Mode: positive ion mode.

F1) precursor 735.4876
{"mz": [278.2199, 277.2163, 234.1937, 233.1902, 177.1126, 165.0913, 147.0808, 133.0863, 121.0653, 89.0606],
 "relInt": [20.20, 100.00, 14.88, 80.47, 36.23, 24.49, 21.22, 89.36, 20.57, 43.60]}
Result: Tentatively CCCCCCCCc1ccc(OCCOCCOCCOCCOCCOCCOCCOCCOCCOCCOCCOCCO)cc1 or a related isomer (C38H70O13, [M+H]+). Eluted at 396 s.
Assigned peaks: 89.0606 C4H9O2+ | 121.0653 C8H9O+ | 133.0863 C6H13O3+ | 147.0808 C10H11O+ | 165.0913 C10H13O2+ | 177.1126 C8H17O4+ | 233.1902 C16H25O+ | 277.2163 C18H29O2+
Chance of each structure for C38H70O13 [M+H]+: CC(C)(C)CC(C)(C)c1ccc(OCCOCCOCCOCCOCCOCCOCCOCCOCCOCCOCCOCCO)cc1 (30%) | CCCCCCCCc1ccc(OCCOCCOCCOCCOCCOCCOCCOCCOCCOCCOCCOCCO)cc1 (16%) | other (54%)

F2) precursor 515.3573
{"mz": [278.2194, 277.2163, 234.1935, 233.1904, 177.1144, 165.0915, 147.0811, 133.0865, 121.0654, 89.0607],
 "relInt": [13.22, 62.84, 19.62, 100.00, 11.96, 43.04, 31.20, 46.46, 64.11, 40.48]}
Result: Tentatively CC(C)(C)CC(C)(C)c1ccc(OCCOCCOCCOCCOCCOCCOCCO)cc1 (C28H50O8, [M+H]+). Likely class: Benzene and substituted derivatives. Eluted at 399 s.
Assigned peaks: 121.0654 C8H9O+ | 147.0811 C10H11O+ | 165.0915 C10H13O2+ | 233.1904 C16H25O+ | 277.2163 C18H29O2+
Chance of each structure for C28H50O8 [M+H]+: CC(C)(C)CC(C)(C)c1ccc(OCCOCCOCCOCCOCCOCCOCCO)cc1 (65%) | CCCCCCCCc1ccc(OCCOCCOCCOCCOCCOCCOCCO)cc1 (3%) | other (32%)

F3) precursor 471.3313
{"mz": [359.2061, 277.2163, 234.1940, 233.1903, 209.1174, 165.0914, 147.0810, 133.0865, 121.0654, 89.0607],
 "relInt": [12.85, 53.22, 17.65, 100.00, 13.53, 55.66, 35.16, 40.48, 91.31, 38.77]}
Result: Tentatively CC(C)(C)CC(C)(C)c1ccc(OCCOCCOCCOCCOCCOCCO)cc1 (C26H46O7, [M+H]+). Likely class: Benzene and substituted derivatives. Eluted at 399 s.
Assigned peaks: 121.0654 C8H9O+ | 147.0810 C10H11O+ | 165.0914 C10H13O2+ | 209.1174 C12H17O3+ | 233.1903 C16H25O+ | 277.2163 C18H29O2+
Chance of each structure for C26H46O7 [M+H]+: CC(C)(C)CC(C)(C)c1ccc(OCCOCCOCCOCCOCCOCCO)cc1 (64%) | other (36%)

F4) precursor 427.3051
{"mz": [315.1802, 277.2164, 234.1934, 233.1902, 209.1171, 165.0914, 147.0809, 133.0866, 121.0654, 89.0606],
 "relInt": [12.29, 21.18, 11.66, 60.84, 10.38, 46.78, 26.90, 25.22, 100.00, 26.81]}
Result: Likely CC(C)(C)CC(C)(C)c1ccc(OCCOCCOCCOCCOCCO)cc1 (C24H42O6, [M+H]+). Likely class: Benzene and substituted derivatives. Eluted at 399 s.
Assigned peaks: 121.0654 C8H9O+ | 147.0809 C10H11O+ | 165.0914 C10H13O2+ | 209.1171 C12H17O3+ | 233.1902 C16H25O+ (piece *CCOc1ccc(C(C)(C)CC(C)(C)C)cc1) | 277.2164 C18H29O2+ (piece *CCOCCOc1ccc(C(C)(C)CC(C)(C)C)cc1) | 315.1802 C16H27O6+ (piece *c1ccc(OCCOCCOCCOCCOCCO)cc1)
Chance of each structure for C24H42O6 [M+H]+: CC(C)(C)CC(C)(C)c1ccc(OCCOCCOCCOCCOCCO)cc1 (72%) | CCCCCC(C)(C)c1ccc(OCCOCCOCCOCCOCCO)cc1 (3%) | other (25%)

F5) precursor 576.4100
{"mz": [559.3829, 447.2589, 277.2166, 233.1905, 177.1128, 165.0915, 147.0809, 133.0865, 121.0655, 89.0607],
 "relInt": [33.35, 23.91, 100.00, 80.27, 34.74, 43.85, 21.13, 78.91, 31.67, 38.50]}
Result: Tentatively Anapoe-X-114, CC(C)(C)CC(C)(C)c1ccc(OCCOCCOCCOCCOCCOCCOCCOCCO)cc1 (C30H54O9, [M+NH4]+). Likely class: Benzene and substituted derivatives. Eluted at 402 s.
Assigned peaks: 89.0607 C4H9O2+ | 121.0655 C8H9O+ | 133.0865 C6H13O3+ | 147.0809 C10H11O+ | 165.0915 C10H13O2+ | 177.1128 C8H17O4+ | 233.1905 C16H25O+ | 277.2166 C18H29O2+ | 447.2589 C22H39O9+
Chance of each structure for C30H54O9 [M+NH4]+: Anapoe-X-114, CC(C)(C)CC(C)(C)c1ccc(OCCOCCOCCOCCOCCOCCOCCOCCO)cc1 (59%) | other (41%)

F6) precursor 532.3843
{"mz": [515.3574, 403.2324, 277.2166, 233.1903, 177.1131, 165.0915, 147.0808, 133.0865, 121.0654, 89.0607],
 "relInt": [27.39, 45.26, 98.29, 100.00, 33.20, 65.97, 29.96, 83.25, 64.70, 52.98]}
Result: Likely CC(C)(C)CC(C)(C)c1ccc(OCCOCCOCCOCCOCCOCCOCCO)cc1 (C28H50O8, [M+NH4]+). Likely class: Benzene and substituted derivatives. Eluted at 405 s.
Assigned peaks: 121.0654 C8H9O+ | 147.0808 C10H11O+ | 165.0915 C10H13O2+ | 233.1903 C16H25O+ (piece *CCOc1ccc(C(C)(C)CC(C)(C)C)cc1) | 277.2166 C18H29O2+ (piece *CCOCCOc1ccc(C(C)(C)CC(C)(C)C)cc1) | 403.2324 C20H35O8+ (piece *c1ccc(OCCOCCOCCOCCOCCOCCOCCO)cc1)
Chance of each structure for C28H50O8 [M+NH4]+: CC(C)(C)CC(C)(C)c1ccc(OCCOCCOCCOCCOCCOCCOCCO)cc1 (76%) | other (24%)

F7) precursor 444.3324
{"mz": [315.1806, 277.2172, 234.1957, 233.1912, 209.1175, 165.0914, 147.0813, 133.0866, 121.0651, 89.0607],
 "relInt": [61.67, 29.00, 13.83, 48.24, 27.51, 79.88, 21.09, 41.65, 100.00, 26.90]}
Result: Tentatively CC(C)(C)CC(C)(C)c1ccc(OCCOCCOCCOCCOCCO)cc1 (C24H42O6, [M+NH4]+). Likely class: Benzene and substituted derivatives. Eluted at 407 s.
Assigned peaks: 121.0651 C8H9O+ | 147.0813 C10H11O+ | 165.0914 C10H13O2+ | 209.1175 C12H17O3+ | 233.1912 C16H25O+ | 315.1806 C16H27O6+
Chance of each structure for C24H42O6 [M+NH4]+: CC(C)(C)CC(C)(C)c1ccc(OCCOCCOCCOCCOCCO)cc1 (67%) | CCCCCC(C)(C)c1ccc(OCCOCCOCCOCCOCCO)cc1 (4%) | other (29%)

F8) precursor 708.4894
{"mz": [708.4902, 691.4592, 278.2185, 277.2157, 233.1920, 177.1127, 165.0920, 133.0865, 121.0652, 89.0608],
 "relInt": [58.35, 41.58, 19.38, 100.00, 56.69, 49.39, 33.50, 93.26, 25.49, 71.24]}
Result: The ion is C36H70NO12+. Eluted at 409 s.
Assigned peaks: 89.0608 C4H9O2+ | 121.0652 C8H9O+ | 133.0865 C6H13O3+ | 165.0920 C10H13O2+ | 177.1127 C8H17O4+ | 233.1920 C16H25O+ | 708.4902 precursor

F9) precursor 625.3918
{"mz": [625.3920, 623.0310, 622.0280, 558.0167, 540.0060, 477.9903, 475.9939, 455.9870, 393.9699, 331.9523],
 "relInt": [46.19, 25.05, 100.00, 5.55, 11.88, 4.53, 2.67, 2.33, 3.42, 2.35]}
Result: The ion is C32H58NaO10+. This ion alone may not settle the call. Some main peaks are unassigned, so the spectrum may be mixed. Eluted at 412 s.

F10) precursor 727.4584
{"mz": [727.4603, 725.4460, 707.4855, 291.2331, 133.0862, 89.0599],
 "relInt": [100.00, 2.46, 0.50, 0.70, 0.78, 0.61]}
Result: Ion formula probably C37H68NaO12+. This ion alone may not settle the call. Eluted at 413 s.

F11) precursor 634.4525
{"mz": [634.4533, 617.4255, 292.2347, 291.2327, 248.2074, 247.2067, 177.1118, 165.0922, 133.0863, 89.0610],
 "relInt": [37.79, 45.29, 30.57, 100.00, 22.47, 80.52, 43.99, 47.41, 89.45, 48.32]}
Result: Tentatively Nonoxynol-9, CCCCCCCCCc1ccc(OCCOCCOCCOCCOCCOCCOCCOCCOCCO)cc1 (C33H60O10, [M+NH4]+). Likely class: Phenol ethers. Eluted at 415 s.
Assigned peaks: 89.0610 C4H9O2+ | 133.0863 C6H13O3+ | 165.0922 C10H13O2+ | 247.2067 C17H27O+ | 291.2327 C19H31O2+ | 617.4255 C33H61O10+ (NH3 lost)
Chance of each structure for C33H60O10 [M+NH4]+: Nonoxynol-9, CCCCCCCCCc1ccc(OCCOCCOCCOCCOCCOCCOCCOCCOCCO)cc1 (54%) | CCC(C)CCC(CC)c1ccc(OCCOCCOCCOCCOCCOCCOCCOCCOCCO)cc1 (7%) | CCC(C)CC(C)(CC)c1ccc(OCCOCCOCCOCCOCCOCCOCCOCCOCCO)cc1 (6%) | CCCCCCC(C)(C)c1ccc(OCCOCCOCCOCCOCCOCCOCCOCCOCCO)cc1 (5%) | other (28%)

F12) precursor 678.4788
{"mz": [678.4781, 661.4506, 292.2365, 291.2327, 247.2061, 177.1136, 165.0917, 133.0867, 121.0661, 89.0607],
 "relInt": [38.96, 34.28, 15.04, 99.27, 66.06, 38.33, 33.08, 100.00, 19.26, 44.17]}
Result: Tentatively CCCCCCCCCc1ccc(OCCOCCOCCOCCOCCOCCOCCOCCOCCOCCO)cc1 or a related isomer (C35H64O11, [M+NH4]+). Eluted at 420 s.
Assigned peaks: 89.0607 C4H9O2+ | 121.0661 C8H9O+ | 133.0867 C6H13O3+ | 165.0917 C10H13O2+ | 177.1136 C8H17O4+ | 247.2061 C17H27O+ | 291.2327 C19H31O2+ | 678.4781 precursor
Chance of each structure for C35H64O11 [M+NH4]+: CCCCCCCCCc1ccc(OCCOCCOCCOCCOCCOCCOCCOCCOCCOCCO)cc1 (27%) | CCCCCCC(C)(C)c1ccc(OCCOCCOCCOCCOCCOCCOCCOCCOCCOCCO)cc1 (16%) | CC(C)CC(C)CC(C)c1ccc(OCCOCCOCCOCCOCCOCCOCCOCCOCCOCCO)cc1 (4%) | other (53%)

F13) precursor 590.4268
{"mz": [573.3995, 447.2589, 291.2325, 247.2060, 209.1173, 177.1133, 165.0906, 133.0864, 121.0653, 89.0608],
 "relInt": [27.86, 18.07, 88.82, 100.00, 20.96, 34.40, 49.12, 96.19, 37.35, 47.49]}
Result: Tentatively CCCCCCCCCc1ccc(OCCOCCOCCOCCOCCOCCOCCOCCO)cc1 or a related isomer (C31H56O9, [M+NH4]+). Likely class: Phenol ethers. Eluted at 421 s.
Assigned peaks: 121.0653 C8H9O+ | 209.1173 C12H17O3+ | 247.2060 C17H27O+ | 291.2325 C19H31O2+ | 447.2589 C22H39O9+ | 573.3995 C31H57O9+ (NH3 lost)
Chance of each structure for C31H56O9 [M+NH4]+: CCCCCCCCCc1ccc(OCCOCCOCCOCCOCCOCCOCCOCCO)cc1 (30%) | CCCCCCC(C)(C)c1ccc(OCCOCCOCCOCCOCCOCCOCCOCCO)cc1 (20%) | other (50%)

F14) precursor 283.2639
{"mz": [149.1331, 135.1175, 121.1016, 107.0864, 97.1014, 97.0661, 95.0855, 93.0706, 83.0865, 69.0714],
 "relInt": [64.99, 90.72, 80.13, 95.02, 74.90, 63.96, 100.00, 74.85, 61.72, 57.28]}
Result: Ion C18H35O2+, likely [M+H]+ of C18H34O2; structure open. Likely class: Fatty Acyls. Eluted at 423 s.
Assigned peaks: 83.0865 C6H11+ | 93.0706 C7H9+ | 95.0855 C7H11+ | 97.0661 C6H9O+ | 97.1014 C7H13+ | 107.0864 C8H11+ | 121.1016 C9H13+ | 135.1175 C10H15+ | 149.1331 C11H17+

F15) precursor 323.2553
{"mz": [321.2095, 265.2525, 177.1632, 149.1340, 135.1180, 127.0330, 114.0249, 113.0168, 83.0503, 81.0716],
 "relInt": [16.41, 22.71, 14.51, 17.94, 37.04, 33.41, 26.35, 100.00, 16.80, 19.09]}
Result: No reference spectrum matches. No confident formula. Small ions: 83.0503 C5H7O+. Eluted at 423 s.

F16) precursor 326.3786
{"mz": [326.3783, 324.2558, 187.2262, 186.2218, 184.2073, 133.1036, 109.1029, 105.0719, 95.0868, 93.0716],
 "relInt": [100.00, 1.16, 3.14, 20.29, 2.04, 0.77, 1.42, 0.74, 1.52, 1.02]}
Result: Likely Didecyl-dimethylammonium, CCCCCCCCCC[N+](C)(C)CCCCCCCCCC or a close isomer (C22H48N, [M]+). Likely class: Organonitrogen compounds. A better scan would help confirm this. Eluted at 426 s.
Assigned peaks: 184.2073 C12H26N+ | 186.2218 C12H28N+ | 326.3783 precursor
Chance of each structure for C22H48N [M]+: Didecyl-dimethylammonium, CCCCCCCCCC[N+](C)(C)CCCCCCCCCC (89%) | other (11%)

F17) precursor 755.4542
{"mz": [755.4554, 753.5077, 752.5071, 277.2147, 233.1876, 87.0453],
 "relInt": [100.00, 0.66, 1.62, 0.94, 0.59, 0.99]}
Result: Ion C38H68NaO13+, likely [M+Na]+ of C38H68O13; structure open. This ion alone may not settle the call. Eluted at 426 s.
Assigned peaks: 87.0453 C4H7O2+ | 233.1876 C14H26NaO+ | 277.2147 C16H30NaO2+ | 755.4554 precursor

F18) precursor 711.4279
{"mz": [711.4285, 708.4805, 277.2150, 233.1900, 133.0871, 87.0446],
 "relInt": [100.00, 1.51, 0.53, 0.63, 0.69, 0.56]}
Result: Ion formula probably C36H64NaO12+. This ion alone may not settle the call. Eluted at 426 s.
Assigned peaks: 87.0446 C4H7O2+ | 133.0871 C6H13O3+ | 233.1900 C16H25O+ | 277.2150 C16H30NaO2+ | 711.4285 precursor

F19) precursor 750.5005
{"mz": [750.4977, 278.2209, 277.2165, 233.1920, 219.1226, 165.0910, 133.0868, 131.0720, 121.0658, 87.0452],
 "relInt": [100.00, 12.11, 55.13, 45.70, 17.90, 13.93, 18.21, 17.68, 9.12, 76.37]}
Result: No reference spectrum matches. No confident formula. Small ions: 133.0868 C6H13O3+, 121.0658 C8H9O+, 87.0452 C4H7O2+. Commonly read as 133.0868 (polyethylene glycol unit), though other structures fit. Eluted at 427 s.

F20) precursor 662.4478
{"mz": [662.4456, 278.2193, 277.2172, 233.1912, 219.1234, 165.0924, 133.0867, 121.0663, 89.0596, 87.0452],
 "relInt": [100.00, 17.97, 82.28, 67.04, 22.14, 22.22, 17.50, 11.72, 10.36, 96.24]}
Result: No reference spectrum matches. No confident formula. Small ions: 165.0924 C10H13O2+, 133.0867 C6H13O3+, 89.0596 C4H9O2+, 87.0452 C4H7O2+. Commonly read as 133.0867 (polyethylene glycol unit), though other structures fit. Eluted at 428 s.

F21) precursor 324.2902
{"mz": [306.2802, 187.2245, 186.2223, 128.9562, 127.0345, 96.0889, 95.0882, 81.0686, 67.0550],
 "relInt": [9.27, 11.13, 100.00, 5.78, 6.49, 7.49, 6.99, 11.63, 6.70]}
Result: Probably NAE 18:2, C20H37NO2, as [M+H]+. Eluted at 428 s.
Assigned peaks: 67.0550 C5H7+ | 186.2223 C12H28N+ | 306.2802 C20H36NO+ (H2O lost)

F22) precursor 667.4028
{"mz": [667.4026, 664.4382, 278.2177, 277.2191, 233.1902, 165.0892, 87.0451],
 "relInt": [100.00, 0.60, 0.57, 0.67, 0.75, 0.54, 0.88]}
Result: Tentatively CCCCCCCCc1ccc(OCCOCCOCCOCCOCCOCCOCCOCCOCCOC(C)=O)cc1 or a related isomer (C34H60O11, [M+Na]+). This ion alone may not settle the call. Eluted at 429 s.
Assigned peaks: 87.0451 C4H7O2+ | 165.0892 C8H14NaO2+ | 233.1902 C16H25O+ | 667.4026 precursor

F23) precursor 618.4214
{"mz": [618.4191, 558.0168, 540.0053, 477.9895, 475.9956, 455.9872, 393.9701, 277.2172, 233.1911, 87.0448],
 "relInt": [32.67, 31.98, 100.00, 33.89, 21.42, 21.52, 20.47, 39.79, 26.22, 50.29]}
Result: The ion is C32H60NO10+. Some main peaks are unassigned, so the spectrum may be mixed. Eluted at 431 s.

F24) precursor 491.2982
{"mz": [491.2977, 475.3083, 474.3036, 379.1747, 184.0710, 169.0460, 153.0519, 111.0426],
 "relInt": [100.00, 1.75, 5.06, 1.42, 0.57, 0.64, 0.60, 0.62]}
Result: The ion is C26H44NaO7+. A better scan would help confirm this. Eluted at 436 s.

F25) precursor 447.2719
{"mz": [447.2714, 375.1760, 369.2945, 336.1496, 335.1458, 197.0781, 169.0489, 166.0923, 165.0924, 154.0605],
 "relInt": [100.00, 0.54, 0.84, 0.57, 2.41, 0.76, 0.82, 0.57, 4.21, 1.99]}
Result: The ion is C24H40NaO6+. A better scan would help confirm this. Eluted at 437 s.

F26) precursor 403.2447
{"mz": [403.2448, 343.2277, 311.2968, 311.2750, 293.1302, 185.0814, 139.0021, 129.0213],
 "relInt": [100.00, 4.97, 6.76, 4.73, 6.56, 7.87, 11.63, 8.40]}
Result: Ion formula probably C22H36NaO5+. A better scan would help confirm this. Eluted at 441 s.

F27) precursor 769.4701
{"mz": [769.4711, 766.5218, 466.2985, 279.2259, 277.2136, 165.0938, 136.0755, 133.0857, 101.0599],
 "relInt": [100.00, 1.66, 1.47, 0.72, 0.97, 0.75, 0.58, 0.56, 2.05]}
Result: The ion is C39H70NaO13+. This ion alone may not settle the call. Eluted at 441 s.

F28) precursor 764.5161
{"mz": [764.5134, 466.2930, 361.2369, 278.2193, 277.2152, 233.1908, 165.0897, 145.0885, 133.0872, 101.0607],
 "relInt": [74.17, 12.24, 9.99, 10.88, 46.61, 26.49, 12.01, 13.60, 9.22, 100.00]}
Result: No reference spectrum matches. No confident formula. Small ions: 133.0872 C6H13O3+, 101.0607 C5H9O2+. Eluted at 441 s.

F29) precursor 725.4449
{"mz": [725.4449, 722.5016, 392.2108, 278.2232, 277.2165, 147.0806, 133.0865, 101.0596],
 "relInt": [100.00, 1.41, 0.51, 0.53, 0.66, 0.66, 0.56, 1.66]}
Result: Ion formula probably C43H67O5P2+. A better scan would help confirm this. Eluted at 442 s.

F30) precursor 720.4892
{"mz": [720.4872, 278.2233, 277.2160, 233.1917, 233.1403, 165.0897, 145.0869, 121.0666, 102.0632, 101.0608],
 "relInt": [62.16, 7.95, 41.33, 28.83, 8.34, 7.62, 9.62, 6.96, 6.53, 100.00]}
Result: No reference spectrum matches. No confident formula. Small ions: 145.0869 C7H13O3+, 101.0608 C5H9O2+. Eluted at 443 s.

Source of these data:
Organism or sample type: Homo sapiens
Instrument: maXis
Study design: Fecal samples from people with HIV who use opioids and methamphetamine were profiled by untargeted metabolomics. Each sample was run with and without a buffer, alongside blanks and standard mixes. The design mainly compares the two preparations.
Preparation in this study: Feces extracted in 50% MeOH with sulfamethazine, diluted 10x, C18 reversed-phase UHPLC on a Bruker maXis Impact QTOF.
Treatment: with buffer
Material: feces
Clinical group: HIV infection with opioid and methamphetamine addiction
Method: C18 RP-UHPLC, Bruker maXis Impact
Extract: 50% methanol
Dataset: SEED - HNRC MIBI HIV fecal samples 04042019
